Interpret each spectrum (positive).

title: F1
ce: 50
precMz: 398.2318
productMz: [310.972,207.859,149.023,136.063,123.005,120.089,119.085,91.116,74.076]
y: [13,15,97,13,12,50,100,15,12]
label: [null,null,"C8H5O3+",null,null,null,"C9H11+",null,null]
Result: Tentative composition C24H32NO4+. Estimated probability 0.75. Elutes at 0.8 min.

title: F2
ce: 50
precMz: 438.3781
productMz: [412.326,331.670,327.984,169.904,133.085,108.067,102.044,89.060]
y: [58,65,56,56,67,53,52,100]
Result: The ion is C23H52NO6+. This scan alone may not settle the call. The spectrum may be mixed. Elutes at 0.8 min.

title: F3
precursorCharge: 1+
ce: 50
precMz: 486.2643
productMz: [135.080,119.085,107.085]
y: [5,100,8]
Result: Fragments with one fitting formula: 135.080 C9H11O+, 119.085 C9H11+, 107.085 C8H11+. Candidate ion formulas, none certain: C31H36NO4+ (score 0.10, explains 77%). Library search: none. Elutes at 0.8 min.

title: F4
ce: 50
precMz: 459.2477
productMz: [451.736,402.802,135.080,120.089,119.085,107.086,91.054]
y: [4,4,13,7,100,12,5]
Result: Candidate ion formulas, none certain: C25H35N2O6+ (score 0.60, explains 84%). If right, neutral C25H34N2O6, [M+H]+. Under C25H35N2O6+: assigned ions: 135.080 C9H11O+, 119.085 C9H11+, 107.086 C8H11+, 91.054 C7H7+. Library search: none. Elutes at 0.8 min.

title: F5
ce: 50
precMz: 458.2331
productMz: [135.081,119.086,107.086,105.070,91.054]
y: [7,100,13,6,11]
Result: Fragments with one fitting formula: 135.081 C9H11O+, 119.086 C9H11+, 107.086 C8H11+, 105.070 C8H9+, 91.054 C7H7+. No confident formula. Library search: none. Elutes at 0.8 min.

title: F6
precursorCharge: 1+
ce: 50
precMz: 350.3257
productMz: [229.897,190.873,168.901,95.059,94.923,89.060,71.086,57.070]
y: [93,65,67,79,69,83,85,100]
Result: Tentative composition C19H44NO4+. This scan alone may not settle the call. Elutes at 0.8 min.

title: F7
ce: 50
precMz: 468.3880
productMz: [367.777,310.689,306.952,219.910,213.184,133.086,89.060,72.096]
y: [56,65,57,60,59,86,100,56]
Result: Tentative composition C24H54NO7+. This scan alone may not settle the call. Much of the strong signal is not assigned to this ion. Elutes at 0.8 min.

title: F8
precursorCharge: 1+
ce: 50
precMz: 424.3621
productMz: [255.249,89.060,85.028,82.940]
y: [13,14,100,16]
label: [null,null,"C4H5O2+",null]
Result: [M+NH4]+ of C22H46O6; a weak lead is Laureth-5, CCCCCCCCCCCCOCCOCCOCCOCCOCCO or something close to it. This scan alone may not settle the call. Estimated probability 0.63. Elutes at 0.8 min.
Ranked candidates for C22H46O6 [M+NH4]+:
Laureth-5, CCCCCCCCCCCCOCCOCCOCCOCCOCCO (0.63)
other (0.37)

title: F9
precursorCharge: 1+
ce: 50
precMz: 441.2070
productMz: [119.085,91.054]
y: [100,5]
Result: Fragments with one fitting formula: 119.085 C9H11+. Candidate ion formulas, none certain: C17H33N2O11+ (score 0.48, explains 79%). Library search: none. Elutes at 0.9 min.

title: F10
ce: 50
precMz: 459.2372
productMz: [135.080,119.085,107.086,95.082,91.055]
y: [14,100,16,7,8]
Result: Fragments with one fitting formula: 135.080 C9H11O+, 119.085 C9H11+, 107.086 C8H11+. No confident formula. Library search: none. The spectrum may be mixed. Elutes at 0.9 min.

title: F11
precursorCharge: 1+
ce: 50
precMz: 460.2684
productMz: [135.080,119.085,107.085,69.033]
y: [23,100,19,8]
label: ["C9H11O+","C9H11+","C8H11+","C4H5O+"]
Result: Tentative composition C26H38NO6+. This scan alone may not settle the call. Estimated probability 0.70. Elutes at 0.9 min.

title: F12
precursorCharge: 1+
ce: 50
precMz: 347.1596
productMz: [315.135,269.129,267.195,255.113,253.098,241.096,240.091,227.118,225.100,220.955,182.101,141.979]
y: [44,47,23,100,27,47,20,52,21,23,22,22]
label: [null,"C16H17N2O2+",null,"C15H15N2O2+","C15H13N2O2+","C14H13N2O2+",null,"C14H15N2O+","C11H15NO4+•",null,null,null]
Result: Tentative composition C18H23N2O5+. Another ion of the same compound would help confirm this. Estimated probability 0.66. Elutes at 0.9 min.

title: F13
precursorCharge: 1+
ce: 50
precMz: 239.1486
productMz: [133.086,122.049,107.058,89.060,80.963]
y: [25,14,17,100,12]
label: ["C6H13O3+",null,null,"C4H9O2+",null]
Result: Tentatively pentaethylene glycol, OCCOCCOCCOCCOCCO (C10H22O6, [M+H]+). Estimated probability 0.59. Elutes at 0.9 min.
Ranked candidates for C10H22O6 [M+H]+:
pentaethylene glycol, OCCOCCOCCOCCOCCO (0.59)
other (0.41)

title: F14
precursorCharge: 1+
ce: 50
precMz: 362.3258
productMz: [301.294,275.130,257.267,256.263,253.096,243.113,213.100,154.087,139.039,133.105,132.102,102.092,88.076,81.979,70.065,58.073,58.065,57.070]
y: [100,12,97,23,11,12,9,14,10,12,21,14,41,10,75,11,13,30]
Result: Likely formula C20H44NO4 ([M]+, ion C20H44NO4+). Elutes at 0.9 min.

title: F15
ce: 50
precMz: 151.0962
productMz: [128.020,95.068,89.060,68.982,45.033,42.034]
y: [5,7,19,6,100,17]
label: [null,null,"C4H9O2+",null,"C2H5O+",null]
Result: Tentatively Triethylene glycol, OCCOCCOCCO (C6H14O4, [M+H]+). Estimated probability 0.55. Elutes at 1.0 min.
Ranked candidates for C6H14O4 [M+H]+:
Triethylene glycol, OCCOCCOCCO (0.55)
other (0.45)

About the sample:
Organism: Homo sapiens (uninfected)
Acquired on: Thermo Orbitrap Exploris 240
Health: uninfected
Time: 8 h
Material: red blood cells
Dose: 41 µM
This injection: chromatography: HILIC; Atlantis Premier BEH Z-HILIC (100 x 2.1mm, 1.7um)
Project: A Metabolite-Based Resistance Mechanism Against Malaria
